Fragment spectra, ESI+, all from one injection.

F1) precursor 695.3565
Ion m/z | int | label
59.0629 | 0.11 | 
337.0262 | 0.04 | 
393.0891 | 0.05 | 
469.1199 | 0.04 | C21H27O8P2+
525.1822 | 0.18 | C25H35O8P2+
581.2451 | 0.40 | C29H43O8P2+
637.3082 | 0.23 | C33H51O8P2+ (C2H6N2 lost)
693.1381 | 0.01 | 
695.3588 | 1.00 | C35H57N2O8P2+ precursor
ID: Best ion formula, uncertain: C35H57N2O8P2+. Another ion of the same compound would help confirm this. (p = 0.67). It comes off at 2.5 min.

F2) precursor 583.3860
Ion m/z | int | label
219.1740 | 1.00 | C15H23O+
496.4204 | 0.04 | 
501.3749 | 0.13 | 
517.3510 | 0.07 | 
552.3221 | 0.02 | 
583.3842 | 0.65 | C33H51N4O5+ precursor
ID: Best ion formula, uncertain: C33H51N4O5+. (p = 0.57). It comes off at 2.5 min.
Possible structures for C33H47N3O5 [M+NH4]+ (probability): CC(C)(C)c1cc(Cn2c(=O)[nH]c(=O)n(Cc3cc(C(C)(C)C)c(O)c(C(C)(C)C)c3)c2=O)cc(C(C)(C)C)c1O 0.46; other 0.54

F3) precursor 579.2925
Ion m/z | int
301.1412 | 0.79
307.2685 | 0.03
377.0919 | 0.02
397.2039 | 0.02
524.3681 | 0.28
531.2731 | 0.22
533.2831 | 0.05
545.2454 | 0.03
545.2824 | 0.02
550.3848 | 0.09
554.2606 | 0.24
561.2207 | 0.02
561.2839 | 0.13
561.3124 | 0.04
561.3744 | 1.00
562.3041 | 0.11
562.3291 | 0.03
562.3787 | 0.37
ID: Best ion formula, uncertain: C32H44NaO8+. Much of the strong signal is not assigned to this ion. It comes off at 2.4 min.

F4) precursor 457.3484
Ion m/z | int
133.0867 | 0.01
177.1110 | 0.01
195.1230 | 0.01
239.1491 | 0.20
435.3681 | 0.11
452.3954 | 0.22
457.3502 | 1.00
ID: Likely formula C24H50O6 ([M+Na]+, ion C24H50NaO6+). It comes off at 2.5 min.

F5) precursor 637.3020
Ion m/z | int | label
337.0241 | 0.04 | C11H15O8P2+
393.0858 | 0.04 | C15H23O8P2+
457.3506 | 0.04 | 
469.1172 | 0.03 | C21H27O8P2+
525.1805 | 0.14 | C25H35O8P2+
540.4464 | 0.03 | 
581.2429 | 0.51 | C29H43O8P2+ (C4H8 lost)
604.3176 | 0.04 | 
637.3050 | 1.00 | C33H51O8P2+ precursor
ID: Best ion formula, uncertain: C33H51O8P2+. Another ion of the same compound would help confirm this. (p = 0.60). It comes off at 2.5 min.

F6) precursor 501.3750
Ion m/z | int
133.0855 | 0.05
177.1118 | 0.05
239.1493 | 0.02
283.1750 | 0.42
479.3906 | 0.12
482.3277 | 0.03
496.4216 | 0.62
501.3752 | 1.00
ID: Best ion formula, uncertain: C26H54NaO7+. It comes off at 2.5 min.

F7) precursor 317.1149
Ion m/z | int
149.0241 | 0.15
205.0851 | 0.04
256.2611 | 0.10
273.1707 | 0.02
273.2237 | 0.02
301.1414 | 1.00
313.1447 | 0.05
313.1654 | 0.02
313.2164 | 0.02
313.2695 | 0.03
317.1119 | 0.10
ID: Composition C16H22KO4+; not identified further. Much of the strong signal is not assigned to this ion. It comes off at 2.5 min.

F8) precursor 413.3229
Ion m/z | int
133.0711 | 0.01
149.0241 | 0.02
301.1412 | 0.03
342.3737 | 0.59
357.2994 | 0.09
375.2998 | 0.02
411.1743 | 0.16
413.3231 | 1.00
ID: Composition C22H46NaO5+; not identified further. Another ion of the same compound would help confirm this. It comes off at 2.5 min.

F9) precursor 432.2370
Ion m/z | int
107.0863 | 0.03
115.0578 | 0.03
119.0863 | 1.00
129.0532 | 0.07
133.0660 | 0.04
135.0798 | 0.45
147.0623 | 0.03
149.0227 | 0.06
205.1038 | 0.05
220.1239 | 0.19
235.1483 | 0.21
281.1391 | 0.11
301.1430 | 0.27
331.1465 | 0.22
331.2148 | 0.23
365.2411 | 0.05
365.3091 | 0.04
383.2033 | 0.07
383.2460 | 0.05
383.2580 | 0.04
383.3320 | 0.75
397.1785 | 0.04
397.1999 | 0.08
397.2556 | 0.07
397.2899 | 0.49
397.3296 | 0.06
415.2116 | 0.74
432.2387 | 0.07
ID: Precursor loses NH3 to 415.2116. Small ions: 119.0863 C9H11+. Formula: undetermined. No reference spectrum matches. It comes off at 2.4 min.

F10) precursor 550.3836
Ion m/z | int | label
119.0861 | 0.13 | C9H11+
120.0900 | 0.03 | 
133.0653 | 0.08 | C9H9O+
184.0737 | 0.09 | C5H15NO4P+
235.1472 | 0.03 | 
237.1638 | 0.03 | 
243.1013 | 0.02 | 
263.1257 | 0.05 | 
279.1331 | 0.02 | 
307.1194 | 0.05 | 
397.1983 | 0.08 | 
411.1805 | 0.07 | 
506.3507 | 0.03 | 
506.3767 | 0.03 | 
524.3713 | 1.00 | C26H55NO7P+ (C2H2 lost)
530.3786 | 0.02 | 
531.2743 | 0.74 | 
531.3951 | 0.02 | 
532.3687 | 0.02 | 
533.2819 | 0.12 | 
550.3879 | 0.19 | C28H57NO7P+ precursor
ID: Best ion formula, uncertain: C28H57NO7P+. Class: Glycerophospholipids. (p = 0.72). It comes off at 2.4 min.

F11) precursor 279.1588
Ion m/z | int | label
121.0292 | 0.07 | C7H5O2+
149.0235 | 1.00 | C8H5O3+
205.0866 | 0.18 | C12H13O3+ (C4H10O lost)
279.1598 | 0.10 | C16H23O4+ precursor
ID: Tentatively Dibutyl phthalate, CCCCOC(=O)c1ccccc1C(=O)OCCCC or a related isomer (C16H22O4, [M+H]+). (p = 0.52). It comes off at 2.5 min.
Possible structures for C16H22O4 [M+H]+ (probability): Dibutyl phthalate, CCCCOC(=O)c1ccccc1C(=O)OCCCC 0.41; Octyl hydrogen phthalate, CCCCCCCCOC(=O)c1ccccc1C(=O)O 0.10; Butyl isobutyl phthalate, CCCCOC(=O)c1ccccc1C(=O)OCC(C)C 0.08; Diisobutyl phthalate, CC(C)COC(=O)c1ccccc1C(=O)OCC(C)C 0.06; other 0.35

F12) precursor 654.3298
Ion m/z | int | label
337.0243 | 0.07 | C11H15O8P2+
393.0865 | 0.09 | C15H23O8P2+
469.1185 | 0.06 | C21H27O8P2+
525.1802 | 0.25 | C25H35O8P2+
581.2427 | 0.79 | C29H43O8P2+ (C4H11N lost)
635.2791 | 0.04 | 
637.3052 | 1.00 | C33H51O8P2+ (NH3 lost)
638.3627 | 0.03 | 
638.7619 | 0.05 | 
638.9568 | 0.07 | 
639.1513 | 0.03 | 
639.3398 | 0.04 | 
654.3317 | 0.25 | C33H54NO8P2+ precursor
ID: Tentatively CC(C)(C)c1ccc(OP2(=O)OCC3(CO2)COP(=O)(Oc2ccc(C(C)(C)C)cc2C(C)(C)C)OC3)c(C(C)(C)C)c1 (C33H50O8P2, [M+NH4]+). (p = 0.63). It comes off at 2.5 min.
Possible structures for C33H50O8P2 [M+NH4]+ (probability): CC(C)(C)c1ccc(OP2(=O)OCC3(CO2)COP(=O)(Oc2ccc(C(C)(C)C)cc2C(C)(C)C)OC3)c(C(C)(C)C)c1 0.63; other 0.37

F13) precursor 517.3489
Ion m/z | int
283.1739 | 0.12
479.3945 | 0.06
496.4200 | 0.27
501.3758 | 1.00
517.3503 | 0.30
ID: Composition C26H54KO7+; not identified further. Another ion of the same compound would help confirm this. Much of the strong signal is not assigned to this ion. It comes off at 2.5 min.

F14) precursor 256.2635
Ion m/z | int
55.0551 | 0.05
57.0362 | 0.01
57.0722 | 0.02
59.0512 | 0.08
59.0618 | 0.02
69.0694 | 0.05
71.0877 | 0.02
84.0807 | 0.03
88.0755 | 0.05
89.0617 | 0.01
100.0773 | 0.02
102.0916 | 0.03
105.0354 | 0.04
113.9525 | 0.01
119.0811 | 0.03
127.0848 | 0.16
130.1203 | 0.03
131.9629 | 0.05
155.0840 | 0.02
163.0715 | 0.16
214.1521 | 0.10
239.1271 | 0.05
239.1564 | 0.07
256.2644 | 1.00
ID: Best ion formula, uncertain: C16H34NO+. This spectrum alone may not be enough to confirm it. It comes off at 2.5 min.

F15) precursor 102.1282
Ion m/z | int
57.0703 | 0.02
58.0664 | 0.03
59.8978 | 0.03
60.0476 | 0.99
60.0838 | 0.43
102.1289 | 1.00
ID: Best ion formula, uncertain: C6H16N+. Much of the strong signal is not assigned to this ion. It comes off at 2.4 min.

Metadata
Source: Mus musculus
This injection: material: retinal tissue; sex: male; method: QTOF positive mode; time: 1 year old
Dataset: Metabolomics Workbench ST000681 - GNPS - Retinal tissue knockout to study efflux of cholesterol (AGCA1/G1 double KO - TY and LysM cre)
